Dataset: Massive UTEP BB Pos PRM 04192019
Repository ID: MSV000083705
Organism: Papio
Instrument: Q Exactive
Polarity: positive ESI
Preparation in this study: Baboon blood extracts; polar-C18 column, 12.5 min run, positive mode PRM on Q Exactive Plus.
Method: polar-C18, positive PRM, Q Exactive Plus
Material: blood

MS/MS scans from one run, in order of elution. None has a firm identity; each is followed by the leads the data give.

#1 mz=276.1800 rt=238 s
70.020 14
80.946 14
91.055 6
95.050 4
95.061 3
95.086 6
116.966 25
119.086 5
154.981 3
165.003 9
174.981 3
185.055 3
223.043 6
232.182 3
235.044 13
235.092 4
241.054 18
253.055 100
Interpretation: Fragments with one fitting formula: 95.086 C7H11+, 91.055 C7H7+.

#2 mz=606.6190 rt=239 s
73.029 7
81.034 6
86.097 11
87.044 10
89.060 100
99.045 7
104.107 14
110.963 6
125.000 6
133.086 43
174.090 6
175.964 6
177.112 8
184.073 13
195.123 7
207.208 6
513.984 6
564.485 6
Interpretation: Fragments with one fitting formula: 104.107 C5H14NO+, 89.060 C4H9O2+, 87.044 C4H7O2+, 86.097 C5H12N+, 73.029 C3H5O2+. Possible markers: 89.060 (polyethylene glycol unit).

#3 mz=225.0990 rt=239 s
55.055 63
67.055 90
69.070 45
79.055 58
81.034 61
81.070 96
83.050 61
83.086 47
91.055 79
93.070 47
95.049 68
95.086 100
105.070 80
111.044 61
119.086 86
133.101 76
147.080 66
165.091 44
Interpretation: Fragments with one fitting formula: 119.086 C9H11+, 105.070 C8H9+, 95.086 C7H11+, 93.070 C7H9+, 91.055 C7H7+, 83.086 C6H11+, 81.070 C6H9+, 79.055 C6H7+, 69.070 C5H9+, 67.055 C5H7+, 55.055 C4H7+. Possible markers: 91.055 (benzyl or tropylium). Formula candidates: C9H13N4O3+, score 0.12.

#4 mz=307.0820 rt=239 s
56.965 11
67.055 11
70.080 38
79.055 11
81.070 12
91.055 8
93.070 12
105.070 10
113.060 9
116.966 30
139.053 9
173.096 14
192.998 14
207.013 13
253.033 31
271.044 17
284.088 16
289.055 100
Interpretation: Tentative composition C15H15O7+. A better scan would help confirm this.

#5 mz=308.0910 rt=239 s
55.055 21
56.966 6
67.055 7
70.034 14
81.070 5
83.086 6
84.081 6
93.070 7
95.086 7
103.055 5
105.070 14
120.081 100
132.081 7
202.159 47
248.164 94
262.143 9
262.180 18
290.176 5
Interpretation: Fragments with one fitting formula: 105.070 C8H9+, 103.055 C8H7+, 95.086 C7H11+, 93.070 C7H9+, 84.081 C5H10N+, 83.086 C6H11+, 81.070 C6H9+, 67.055 C5H7+, 55.055 C4H7+.

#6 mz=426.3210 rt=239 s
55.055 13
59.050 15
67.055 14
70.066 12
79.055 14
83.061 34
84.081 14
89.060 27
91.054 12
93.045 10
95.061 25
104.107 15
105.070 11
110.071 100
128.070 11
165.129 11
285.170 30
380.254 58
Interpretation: Tentative composition C24H44NO5+. This spectrum alone may not be enough to confirm it. Estimated probability 0.61.
Assigned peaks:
- 285.170 C15H25O5+
- 165.129 C11H17O+
- 105.070 C8H9+
- 91.054 C7H7+
- 79.055 C6H7+
- 67.055 C5H7+
- 59.050 C3H7O+
- 55.055 C4H7+
Candidates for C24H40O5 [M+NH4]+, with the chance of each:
- cholic acid, CC(CCC(=O)O)C1CCC2C3C(O)CC4CC(O)CCC4(C)C3CC(O)C12C 8%
- avicholic acid, CC(CCC(=O)O)C1C(O)CC2C3C(O)CC4CC(O)CCC4(C)C3CCC21C 3%
- other 89%

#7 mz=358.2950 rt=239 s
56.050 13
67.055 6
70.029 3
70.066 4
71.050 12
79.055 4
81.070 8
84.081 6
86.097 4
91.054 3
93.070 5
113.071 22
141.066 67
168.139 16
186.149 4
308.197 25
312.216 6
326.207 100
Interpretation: Tentative composition C20H40NO4+. A better scan would help confirm this. Much of the strong signal is not assigned to this ion.

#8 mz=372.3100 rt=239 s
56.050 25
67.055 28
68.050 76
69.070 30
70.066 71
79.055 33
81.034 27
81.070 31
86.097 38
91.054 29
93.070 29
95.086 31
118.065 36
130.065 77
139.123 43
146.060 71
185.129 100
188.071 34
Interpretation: Tentative composition C21H42NO4+. A better scan would help confirm this. Estimated probability 0.77.
Assigned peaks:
- 130.065 C9H8N+
- 118.065 C8H8N+
- 95.086 C7H11+
- 93.070 C7H9+
- 91.054 C7H7+
- 86.097 C5H12N+
- 81.070 C6H9+
- 81.034 C5H5O+
- 79.055 C6H7+
- 70.066 C4H8N+
- 69.070 C5H9+
- 68.050 C4H6N+
- 67.055 C5H7+
- 56.050 C3H6N+
